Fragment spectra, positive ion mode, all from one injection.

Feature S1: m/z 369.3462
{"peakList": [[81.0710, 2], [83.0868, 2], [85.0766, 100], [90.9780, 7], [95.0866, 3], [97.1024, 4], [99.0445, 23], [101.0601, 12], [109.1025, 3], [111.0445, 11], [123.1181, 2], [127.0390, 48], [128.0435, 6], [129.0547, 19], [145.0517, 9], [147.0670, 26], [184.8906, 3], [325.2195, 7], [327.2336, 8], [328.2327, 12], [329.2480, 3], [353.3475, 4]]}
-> Fragments with one fitting formula: 147.0670 C7H7N4+, 111.0445 C6H7O2+, 101.0601 C5H9O2+, 99.0445 C5H7O2+, 85.0766 C4H9N2+. No formula scored well. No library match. Retention time: 9.2 min.

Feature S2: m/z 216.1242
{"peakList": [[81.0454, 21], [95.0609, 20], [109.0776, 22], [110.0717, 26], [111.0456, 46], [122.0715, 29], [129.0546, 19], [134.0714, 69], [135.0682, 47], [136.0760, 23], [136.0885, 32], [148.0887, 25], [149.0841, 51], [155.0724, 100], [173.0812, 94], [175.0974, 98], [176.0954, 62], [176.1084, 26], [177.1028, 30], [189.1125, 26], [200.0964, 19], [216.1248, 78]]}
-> Ion formula probably C11H14N5+. This spectrum alone may not be enough to confirm it. Retention time: 9.1 min.

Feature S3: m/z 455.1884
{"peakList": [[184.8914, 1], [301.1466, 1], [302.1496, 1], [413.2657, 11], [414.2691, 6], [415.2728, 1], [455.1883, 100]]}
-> Composition C20H32NaO10+; not identified further. Another ion of the same compound would help confirm this. Retention time: 9.1 min.

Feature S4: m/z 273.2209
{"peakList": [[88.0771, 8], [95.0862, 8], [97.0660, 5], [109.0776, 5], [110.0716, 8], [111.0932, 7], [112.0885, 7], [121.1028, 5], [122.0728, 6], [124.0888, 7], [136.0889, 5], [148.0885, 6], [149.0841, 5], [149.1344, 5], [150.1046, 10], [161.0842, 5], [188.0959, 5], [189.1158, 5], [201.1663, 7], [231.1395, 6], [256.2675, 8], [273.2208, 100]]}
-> Ion formula probably C19H29O+. This scan alone may not settle the call. Retention time: 9.1 min.

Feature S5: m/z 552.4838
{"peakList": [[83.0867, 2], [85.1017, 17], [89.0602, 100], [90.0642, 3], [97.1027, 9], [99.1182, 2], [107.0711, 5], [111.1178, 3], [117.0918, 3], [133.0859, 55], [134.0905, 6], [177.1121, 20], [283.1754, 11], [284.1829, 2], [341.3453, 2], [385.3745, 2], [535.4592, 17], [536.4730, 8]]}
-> [M+NH4]+ of C30H62O7; a weak lead is CCCCCCCCCCCCCCCCCCOCCOCCOCCOCCOCCOCCO or something close to it. Class: Organooxygen compounds. Confidence 0.64. Retention time: 9.3 min.
Structure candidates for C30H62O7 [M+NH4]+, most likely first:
- CCCCCCCCCCCCCCCCCCOCCOCCOCCOCCOCCOCCO, p=0.64
- not listed, p=0.36
Peaks:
- 535.4592 C30H63O7+
- 283.1754 C12H27O7+
- 107.0711 C4H11O3+
- 85.1017 C6H13+

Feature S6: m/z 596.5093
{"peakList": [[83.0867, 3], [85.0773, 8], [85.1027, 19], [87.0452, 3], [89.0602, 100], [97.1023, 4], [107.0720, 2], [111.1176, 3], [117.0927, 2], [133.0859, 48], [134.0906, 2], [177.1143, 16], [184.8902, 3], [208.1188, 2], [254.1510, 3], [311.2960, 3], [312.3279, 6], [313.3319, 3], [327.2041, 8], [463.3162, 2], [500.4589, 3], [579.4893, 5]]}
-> [M+NH4]+ of C32H66O8; a weak lead is CCCCCCCCCCCCCCCCCCOCCOCCOCCOCCOCCOCCOCCO or something close to it. Class: Organooxygen compounds. Confidence 0.64. Retention time: 9.3 min.
Structure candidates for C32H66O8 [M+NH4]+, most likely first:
- CCCCCCCCCCCCCCCCCCOCCOCCOCCOCCOCCOCCOCCO, p=0.64
- not listed, p=0.36
Peaks:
- 327.2041 C14H31O8+
- 312.3279 C20H42NO+
- 97.1023 C7H13+

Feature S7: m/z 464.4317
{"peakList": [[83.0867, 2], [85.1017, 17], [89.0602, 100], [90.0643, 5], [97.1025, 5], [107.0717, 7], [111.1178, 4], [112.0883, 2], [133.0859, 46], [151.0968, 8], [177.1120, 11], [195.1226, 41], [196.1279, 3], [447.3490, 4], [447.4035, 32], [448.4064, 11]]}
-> [M+NH4]+ of C26H54O5; a weak lead is 2-[2-[2-(2-octadecoxyethoxy)ethoxy]ethoxy]ethanol, CCCCCCCCCCCCCCCCCCOCCOCCOCCOCCO or something close to it. Class: Organooxygen compounds. Confidence 0.69. Retention time: 9.3 min.
Structure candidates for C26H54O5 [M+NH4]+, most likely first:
- 2-[2-[2-(2-octadecoxyethoxy)ethoxy]ethoxy]ethanol, CCCCCCCCCCCCCCCCCCOCCOCCOCCOCCO, p=0.69
- not listed, p=0.31
Peaks:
- 195.1226 C8H19O5+
- 151.0968 C6H15O4+
- 97.1025 C7H13+
- 85.1017 C6H13+

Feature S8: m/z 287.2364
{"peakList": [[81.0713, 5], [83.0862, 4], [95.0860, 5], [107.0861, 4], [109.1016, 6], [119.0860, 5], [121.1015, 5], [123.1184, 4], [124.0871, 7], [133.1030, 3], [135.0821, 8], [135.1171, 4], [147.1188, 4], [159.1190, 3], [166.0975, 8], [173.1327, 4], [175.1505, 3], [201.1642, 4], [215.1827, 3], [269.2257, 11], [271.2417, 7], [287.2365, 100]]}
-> Composition C20H31O+; not identified further. Retention time: 9.1 min.

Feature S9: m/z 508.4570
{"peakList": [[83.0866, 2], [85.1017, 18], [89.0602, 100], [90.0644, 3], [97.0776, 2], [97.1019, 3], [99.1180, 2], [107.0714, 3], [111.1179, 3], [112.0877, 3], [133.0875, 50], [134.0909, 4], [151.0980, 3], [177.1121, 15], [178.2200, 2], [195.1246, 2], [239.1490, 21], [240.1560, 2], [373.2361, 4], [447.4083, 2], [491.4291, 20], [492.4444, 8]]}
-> [M+NH4]+ of C28H58O6; a weak lead is 2-[2-[2-[2-(2-octadecoxyethoxy)ethoxy]ethoxy]ethoxy]ethanol, CCCCCCCCCCCCCCCCCCOCCOCCOCCOCCOCCO or something close to it. Class: Organooxygen compounds. Confidence 0.59. Retention time: 9.4 min.
Structure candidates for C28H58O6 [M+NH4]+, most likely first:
- 2-[2-[2-[2-(2-octadecoxyethoxy)ethoxy]ethoxy]ethoxy]ethanol, CCCCCCCCCCCCCCCCCCOCCOCCOCCOCCOCCO, p=0.59
- not listed, p=0.41
Peaks:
- 239.1490 C10H23O6+
- 85.1017 C6H13+

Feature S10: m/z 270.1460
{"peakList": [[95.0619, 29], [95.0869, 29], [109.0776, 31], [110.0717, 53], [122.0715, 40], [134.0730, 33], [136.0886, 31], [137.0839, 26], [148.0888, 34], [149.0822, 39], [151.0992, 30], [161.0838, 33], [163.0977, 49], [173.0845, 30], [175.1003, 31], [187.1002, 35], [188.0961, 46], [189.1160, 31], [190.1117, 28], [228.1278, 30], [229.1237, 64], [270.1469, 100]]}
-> Fragments with one fitting formula: 122.0715 C6H8N3+, 110.0717 C5H8N3+. Possible markers: 110.0717 (histidine immonium). No formula scored well. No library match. Retention time: 9.5 min.

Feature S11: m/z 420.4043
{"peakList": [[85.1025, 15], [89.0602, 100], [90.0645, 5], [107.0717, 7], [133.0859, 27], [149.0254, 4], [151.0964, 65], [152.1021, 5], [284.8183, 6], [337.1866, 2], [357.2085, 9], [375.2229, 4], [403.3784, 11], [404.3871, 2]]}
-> Ion formula probably C24H54NO4+. Another ion of the same compound would help confirm this. Confidence 0.80. Retention time: 9.4 min.
Peaks:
- 403.3784 C24H51O4+
- 151.0964 C6H15O4+

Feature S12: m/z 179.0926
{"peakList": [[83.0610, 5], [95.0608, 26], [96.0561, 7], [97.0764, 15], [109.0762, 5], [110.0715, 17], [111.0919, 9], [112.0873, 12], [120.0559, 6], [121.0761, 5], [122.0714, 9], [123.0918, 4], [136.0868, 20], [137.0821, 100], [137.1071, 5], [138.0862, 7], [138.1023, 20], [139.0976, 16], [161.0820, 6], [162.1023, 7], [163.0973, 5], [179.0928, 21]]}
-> C8H11N4O+; most likely C8H10N4O as [M+H]+. No structure assigned. Confidence 0.83. Retention time: 9.3 min.
Peaks:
- 179.0928 C8H11N4O+ precursor
- 161.0820 C8H9N4+
- 137.0821 C6H9N4+
- 136.0868 C7H10N3+
- 123.0918 C7H11N2+
- 122.0714 C6H8N3+
- 121.0761 C7H9N2+
- 120.0559 C6H6N3+
- 112.0873 C5H10N3+
- 111.0919 C6H11N2+
- 110.0715 C5H8N3+
- 109.0762 C6H9N2+
- 97.0764 C5H9N2+
- 96.0561 C4H6N3+
- 95.0608 C5H7N2+
- 83.0610 C4H7N2+

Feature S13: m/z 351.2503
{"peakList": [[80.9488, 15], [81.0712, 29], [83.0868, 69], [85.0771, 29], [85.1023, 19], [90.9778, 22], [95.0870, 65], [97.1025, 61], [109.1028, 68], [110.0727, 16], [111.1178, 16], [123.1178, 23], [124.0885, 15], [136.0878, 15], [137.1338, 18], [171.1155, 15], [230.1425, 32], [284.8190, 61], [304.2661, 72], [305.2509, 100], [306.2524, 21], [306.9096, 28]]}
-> Fragments with one fitting formula: 123.1178 C9H15+, 111.1178 C8H15+. No formula scored well. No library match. Retention time: 9.1 min.

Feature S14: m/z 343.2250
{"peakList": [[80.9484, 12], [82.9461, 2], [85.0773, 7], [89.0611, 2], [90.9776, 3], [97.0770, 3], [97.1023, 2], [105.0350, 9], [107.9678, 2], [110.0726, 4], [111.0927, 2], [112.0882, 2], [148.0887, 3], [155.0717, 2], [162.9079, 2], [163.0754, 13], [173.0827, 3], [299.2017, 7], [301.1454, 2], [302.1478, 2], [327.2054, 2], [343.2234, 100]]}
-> Fragments with one fitting formula: 111.0927 C6H11N2+, 97.0770 C5H9N2+. No formula scored well. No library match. Retention time: 9.1 min.

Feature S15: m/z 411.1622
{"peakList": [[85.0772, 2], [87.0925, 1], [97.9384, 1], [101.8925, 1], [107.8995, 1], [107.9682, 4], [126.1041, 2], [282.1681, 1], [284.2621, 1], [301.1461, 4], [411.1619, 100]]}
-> Ion formula probably C18H28NaO9+. Another ion of the same compound would help confirm this. Retention time: 9.5 min.

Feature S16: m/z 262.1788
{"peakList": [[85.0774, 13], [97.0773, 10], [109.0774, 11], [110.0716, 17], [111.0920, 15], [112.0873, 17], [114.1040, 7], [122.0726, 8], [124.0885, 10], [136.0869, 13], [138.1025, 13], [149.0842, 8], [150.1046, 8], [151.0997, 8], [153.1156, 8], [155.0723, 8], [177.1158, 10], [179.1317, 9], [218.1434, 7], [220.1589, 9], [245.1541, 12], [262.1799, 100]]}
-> Ion formula probably C16H24NO2+. This scan alone may not settle the call. Retention time: 9.3 min.

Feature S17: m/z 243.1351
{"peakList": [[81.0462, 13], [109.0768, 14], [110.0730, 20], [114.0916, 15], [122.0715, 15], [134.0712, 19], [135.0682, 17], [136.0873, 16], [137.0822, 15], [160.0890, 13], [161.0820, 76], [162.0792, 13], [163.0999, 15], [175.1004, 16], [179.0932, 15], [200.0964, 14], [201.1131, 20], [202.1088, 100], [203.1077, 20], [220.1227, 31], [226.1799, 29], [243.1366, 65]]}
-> Composition C12H15N6+; not identified further. Another ion of the same compound would help confirm this. Retention time: 9.3 min.

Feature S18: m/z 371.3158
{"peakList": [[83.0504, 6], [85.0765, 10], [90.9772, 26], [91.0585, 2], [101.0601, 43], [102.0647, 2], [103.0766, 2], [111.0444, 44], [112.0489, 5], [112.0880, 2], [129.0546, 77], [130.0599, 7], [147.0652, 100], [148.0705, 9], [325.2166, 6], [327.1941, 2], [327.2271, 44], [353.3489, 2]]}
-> [M+H]+ of C22H42O4, probably Di(2-ethylhexyl) adipate, CCCCC(CC)COC(=O)CCCCC(=O)OCC(CC)CCCC. Class: Fatty Acyls. This scan alone may not settle the call. Confidence 0.80. Retention time: 9.1 min.
Structure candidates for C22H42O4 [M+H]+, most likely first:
- Di(2-ethylhexyl) adipate, CCCCC(CC)COC(=O)CCCCC(=O)OCC(CC)CCCC, p=0.80
- not listed, p=0.20
Peaks:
- 147.0652 C6H11O4+
- 129.0546 C6H9O3+
- 111.0444 C6H7O2+
- 101.0601 C5H9O2+
- 83.0504 C5H7O+

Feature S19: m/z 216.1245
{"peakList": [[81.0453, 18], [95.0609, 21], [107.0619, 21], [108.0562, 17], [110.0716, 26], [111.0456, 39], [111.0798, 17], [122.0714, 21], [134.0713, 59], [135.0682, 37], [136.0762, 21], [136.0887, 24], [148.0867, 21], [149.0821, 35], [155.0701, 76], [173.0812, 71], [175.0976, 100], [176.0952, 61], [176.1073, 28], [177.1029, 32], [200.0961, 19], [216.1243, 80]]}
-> Composition C11H14N5+; not identified further. Another ion of the same compound would help confirm this. Retention time: 9.5 min.

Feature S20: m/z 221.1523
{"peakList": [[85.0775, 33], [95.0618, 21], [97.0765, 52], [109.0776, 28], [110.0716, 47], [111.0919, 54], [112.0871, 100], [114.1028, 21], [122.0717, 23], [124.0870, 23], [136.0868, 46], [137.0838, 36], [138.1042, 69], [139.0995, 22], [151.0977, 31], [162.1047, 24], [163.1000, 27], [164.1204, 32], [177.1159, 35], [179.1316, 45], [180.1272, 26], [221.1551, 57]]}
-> Fragments with one fitting formula: 136.0868 C7H10N3+, 124.0870 C6H10N3+, 122.0717 C6H8N3+, 114.1028 C5H12N3+, 112.0871 C5H10N3+, 110.0716 C5H8N3+. Possible markers: 110.0716 (histidine immonium). No formula scored well. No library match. Retention time: 9.3 min.

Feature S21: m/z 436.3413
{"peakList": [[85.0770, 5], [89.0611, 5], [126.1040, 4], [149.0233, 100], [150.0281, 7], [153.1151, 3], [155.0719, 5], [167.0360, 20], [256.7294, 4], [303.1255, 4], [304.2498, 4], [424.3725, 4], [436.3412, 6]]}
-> Composition C26H46NO4+; not identified further. This scan alone may not settle the call. Confidence 0.94. Retention time: 9.2 min.
Peaks:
- 436.3412 C26H46NO4+ precursor
- 149.0233 C8H5O3+

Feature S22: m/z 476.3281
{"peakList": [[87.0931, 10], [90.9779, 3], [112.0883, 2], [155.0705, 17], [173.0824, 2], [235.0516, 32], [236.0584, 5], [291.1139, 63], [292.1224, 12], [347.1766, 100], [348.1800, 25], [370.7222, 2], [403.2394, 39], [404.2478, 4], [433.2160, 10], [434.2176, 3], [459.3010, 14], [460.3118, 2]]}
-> Ion formula probably C28H47NO3P+. Retention time: 9.2 min.

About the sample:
Species: Homo sapiens
MS platform: Q Exactive
Preparation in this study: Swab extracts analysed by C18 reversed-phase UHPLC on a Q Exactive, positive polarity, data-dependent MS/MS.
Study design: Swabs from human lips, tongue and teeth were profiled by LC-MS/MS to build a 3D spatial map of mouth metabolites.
Method: C18 RP-UHPLC, Q Exactive, positive mode
Material: mouth swab
Dataset: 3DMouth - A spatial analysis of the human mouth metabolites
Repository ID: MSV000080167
